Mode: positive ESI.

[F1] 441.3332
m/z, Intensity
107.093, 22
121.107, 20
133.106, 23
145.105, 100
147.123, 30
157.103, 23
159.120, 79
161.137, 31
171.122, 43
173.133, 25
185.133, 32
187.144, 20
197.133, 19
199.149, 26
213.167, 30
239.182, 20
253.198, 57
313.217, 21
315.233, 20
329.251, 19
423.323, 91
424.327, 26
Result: Precursor loses H2O to 423.323. Ion formula probably C27H46NaO3+. May be an in-source fragment. Some main peaks are unassigned, so the spectrum may be mixed. Elutes at 352 s.

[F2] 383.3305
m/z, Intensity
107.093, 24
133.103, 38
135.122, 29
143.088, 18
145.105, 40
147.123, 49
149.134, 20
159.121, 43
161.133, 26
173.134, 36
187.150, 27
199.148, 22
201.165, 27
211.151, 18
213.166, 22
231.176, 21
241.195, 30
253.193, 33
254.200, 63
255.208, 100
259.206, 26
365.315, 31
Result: Ion formula C27H43O+; adduct and structure open. Some main peaks are unassigned, so the spectrum may be mixed. Elutes at 355 s.

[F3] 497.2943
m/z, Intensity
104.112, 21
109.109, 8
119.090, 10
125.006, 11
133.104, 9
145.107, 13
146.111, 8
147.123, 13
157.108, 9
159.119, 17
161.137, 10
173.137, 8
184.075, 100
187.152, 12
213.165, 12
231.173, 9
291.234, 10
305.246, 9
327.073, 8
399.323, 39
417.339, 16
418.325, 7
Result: Precursor loses SO3 to 417.339. Small ions: 147.123 C5H15N4O+, 145.107 C5H13N4O+. Elutes at 357 s.

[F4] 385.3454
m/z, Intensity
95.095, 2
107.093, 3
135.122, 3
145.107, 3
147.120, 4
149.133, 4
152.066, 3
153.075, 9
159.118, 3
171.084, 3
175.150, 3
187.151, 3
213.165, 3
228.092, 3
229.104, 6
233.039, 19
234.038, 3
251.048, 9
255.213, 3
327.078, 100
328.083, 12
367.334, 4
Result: Ion formula C27H45O+; adduct and structure open. A better scan would help confirm this. Some main peaks are unassigned, so the spectrum may be mixed. Elutes at 365 s.

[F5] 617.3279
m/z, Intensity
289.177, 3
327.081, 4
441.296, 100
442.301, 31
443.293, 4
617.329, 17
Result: Precursor loses C6H8O6 to 441.296. Ion formula probably C27H54O13P+. Another ion of the same compound would help confirm this. Elutes at 367 s.

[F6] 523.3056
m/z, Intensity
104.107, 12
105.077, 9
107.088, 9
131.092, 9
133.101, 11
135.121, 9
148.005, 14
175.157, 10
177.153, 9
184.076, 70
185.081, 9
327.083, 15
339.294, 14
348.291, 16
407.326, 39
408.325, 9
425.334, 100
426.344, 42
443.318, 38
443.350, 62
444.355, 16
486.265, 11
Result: Precursor loses SO3 to 443.350. Small ions: 104.107 C5H14NO+. Elutes at 367 s.

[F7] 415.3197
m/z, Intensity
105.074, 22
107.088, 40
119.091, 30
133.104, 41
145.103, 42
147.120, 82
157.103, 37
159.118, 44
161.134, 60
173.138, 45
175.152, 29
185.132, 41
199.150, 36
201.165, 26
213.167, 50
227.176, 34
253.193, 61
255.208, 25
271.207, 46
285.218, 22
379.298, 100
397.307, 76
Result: Precursor loses 2 H2O to 379.298. Ion formula C27H43O3+; adduct and structure open. Some main peaks are unassigned, so the spectrum may be mixed. Elutes at 371 s.

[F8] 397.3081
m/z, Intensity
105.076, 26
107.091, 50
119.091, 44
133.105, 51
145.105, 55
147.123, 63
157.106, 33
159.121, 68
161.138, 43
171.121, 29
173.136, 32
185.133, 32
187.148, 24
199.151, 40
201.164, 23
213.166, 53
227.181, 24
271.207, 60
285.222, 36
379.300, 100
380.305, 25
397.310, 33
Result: Precursor loses H2O to 379.300. Ion formula probably C27H41O2+. Some main peaks are unassigned, so the spectrum may be mixed. Elutes at 371 s.

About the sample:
Source given for the study: animalia
Instrument: maXis
Preparation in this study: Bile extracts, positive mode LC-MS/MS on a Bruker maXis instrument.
Method: positive mode LC-MS/MS, maXis
Material: bile
Title: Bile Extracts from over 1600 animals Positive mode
